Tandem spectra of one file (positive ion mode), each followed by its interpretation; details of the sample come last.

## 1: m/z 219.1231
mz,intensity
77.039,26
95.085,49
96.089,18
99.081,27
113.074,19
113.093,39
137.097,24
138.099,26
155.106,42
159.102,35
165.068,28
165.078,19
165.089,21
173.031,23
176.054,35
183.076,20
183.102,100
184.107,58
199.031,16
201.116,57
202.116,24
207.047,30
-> C10H19O5+; most likely C10H18O5 as [M+H]+. No structure assigned. It comes off at 3.2 min.

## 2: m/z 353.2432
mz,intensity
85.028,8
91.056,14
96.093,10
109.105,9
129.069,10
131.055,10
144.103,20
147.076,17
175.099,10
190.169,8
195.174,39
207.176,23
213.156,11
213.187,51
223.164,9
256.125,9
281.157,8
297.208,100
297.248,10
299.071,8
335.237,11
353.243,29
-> Ranked ion formulas (unconfirmed): C19H33N2O4+ (score 0.83, explains 77%). If right, neutral C19H32N2O4, [M+H]+. Under C19H33N2O4+: main product ions: 335.237 C19H31N2O3+, 297.208 C17H29O4+, 223.164 C9H23N2O4+, 213.187 C13H25O2+, 207.176 C14H23O+, 195.174 C13H23O+, 147.076 C5H11N2O3+, 144.103 C7H14NO2+, 129.069 C10H9+, 91.056 C7H7+, 85.028 C4H5O2+. It comes off at 5.0 min.

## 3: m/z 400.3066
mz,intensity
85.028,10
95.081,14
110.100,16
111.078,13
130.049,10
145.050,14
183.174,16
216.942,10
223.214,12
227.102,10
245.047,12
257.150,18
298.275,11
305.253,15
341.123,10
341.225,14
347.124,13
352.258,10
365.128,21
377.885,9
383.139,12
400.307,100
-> Tentative composition C22H42NO5+. This ion alone may not settle the call. It comes off at 5.2 min.

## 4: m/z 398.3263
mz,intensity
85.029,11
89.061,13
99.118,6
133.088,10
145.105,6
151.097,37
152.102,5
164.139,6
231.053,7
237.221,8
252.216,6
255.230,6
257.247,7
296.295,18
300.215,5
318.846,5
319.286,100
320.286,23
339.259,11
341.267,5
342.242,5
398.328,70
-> Tentative composition C23H44NO4+. This scan alone may not settle the call. It comes off at 6.0 min.
Peak assignments: m/z 85.029 C4H5O2+ | m/z 99.118 C7H15+ | m/z 151.097 C6H15O4+ | m/z 237.221 C16H29O+ loss of C7H15NO3 | m/z 255.230 C16H31O2+ loss of C7H13NO2 | m/z 257.247 C16H33O2+ loss of C7H11NO2 | m/z 296.295 C19H38NO+ loss of C4H6O3 | m/z 300.215 C16H30NO4+ loss of C7H14 | m/z 319.286 C18H39O4+ loss of C5H5N | m/z 341.267 C20H37O4+ loss of C3H7N | m/z 398.328 C23H44NO4+ precursor

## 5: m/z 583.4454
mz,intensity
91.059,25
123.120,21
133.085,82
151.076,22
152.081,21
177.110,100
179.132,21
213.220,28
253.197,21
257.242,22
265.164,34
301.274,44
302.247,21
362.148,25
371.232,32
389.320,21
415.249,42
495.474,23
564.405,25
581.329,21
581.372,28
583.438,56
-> [M+H]+ of C30H62O10; a weak lead is Polidocanol, CCCCCCCCCCCCOCCOCCOCCOCCOCCOCCOCCOCCOCCO or something close to it. It comes off at 6.6 min.

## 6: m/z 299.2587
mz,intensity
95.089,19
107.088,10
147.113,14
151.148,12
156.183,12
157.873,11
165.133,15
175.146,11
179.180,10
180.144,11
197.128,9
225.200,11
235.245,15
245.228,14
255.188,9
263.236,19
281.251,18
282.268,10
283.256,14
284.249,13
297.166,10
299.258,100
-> C18H35O3+; most likely C18H34O3 as [M+H]+. No structure assigned. It comes off at 6.8 min.

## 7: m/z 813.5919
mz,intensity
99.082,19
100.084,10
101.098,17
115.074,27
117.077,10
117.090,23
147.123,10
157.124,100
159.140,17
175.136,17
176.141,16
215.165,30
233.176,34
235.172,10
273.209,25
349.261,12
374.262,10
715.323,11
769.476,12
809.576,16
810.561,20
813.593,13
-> Fragments with one fitting formula: 159.140 C9H19O2+. It comes off at 7.1 min.

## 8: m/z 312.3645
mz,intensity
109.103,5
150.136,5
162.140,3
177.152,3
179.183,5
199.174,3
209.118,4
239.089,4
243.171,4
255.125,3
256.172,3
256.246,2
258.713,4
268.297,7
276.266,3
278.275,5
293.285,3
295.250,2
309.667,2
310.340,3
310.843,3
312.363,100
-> Tentative composition C21H46N+. This scan alone may not settle the call. It comes off at 7.1 min.

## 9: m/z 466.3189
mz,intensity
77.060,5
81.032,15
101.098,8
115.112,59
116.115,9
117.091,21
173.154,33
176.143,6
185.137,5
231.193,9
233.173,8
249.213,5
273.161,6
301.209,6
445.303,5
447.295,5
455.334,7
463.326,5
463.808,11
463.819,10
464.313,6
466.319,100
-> Fragments with one fitting formula: 101.098 C6H13O+, 77.060 C3H9O2+. It comes off at 7.8 min.

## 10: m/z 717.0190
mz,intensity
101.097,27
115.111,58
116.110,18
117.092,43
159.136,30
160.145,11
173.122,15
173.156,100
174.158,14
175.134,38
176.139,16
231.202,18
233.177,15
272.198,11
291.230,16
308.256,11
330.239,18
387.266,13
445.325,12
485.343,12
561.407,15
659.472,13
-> Fragments with one fitting formula: 160.145 C7H18N3O+. It comes off at 9.5 min.

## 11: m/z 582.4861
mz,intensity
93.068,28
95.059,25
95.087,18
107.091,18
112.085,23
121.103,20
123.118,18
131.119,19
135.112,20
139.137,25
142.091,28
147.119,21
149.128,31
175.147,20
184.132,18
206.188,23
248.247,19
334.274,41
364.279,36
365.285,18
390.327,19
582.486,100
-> Fragments with one fitting formula: 123.118 C9H15+, 95.087 C7H11+. It comes off at 9.6 min.

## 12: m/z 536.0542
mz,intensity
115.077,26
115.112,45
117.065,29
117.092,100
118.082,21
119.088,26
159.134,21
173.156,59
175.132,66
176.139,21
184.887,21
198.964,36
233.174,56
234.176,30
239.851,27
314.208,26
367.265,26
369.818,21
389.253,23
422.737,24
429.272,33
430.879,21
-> Fragments with one fitting formula: 117.065 C4H9N2O2+. It comes off at 10.0 min.

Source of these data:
Organism or sample type: Homo sapiens
Mass spectrometer: maXis
Method: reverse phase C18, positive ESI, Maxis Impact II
Time: Week 10
Material: skin swab, armpit
Clinical group: healthy
Dataset: Lululemon clothes study
Tags: clothes, beauty
Accession: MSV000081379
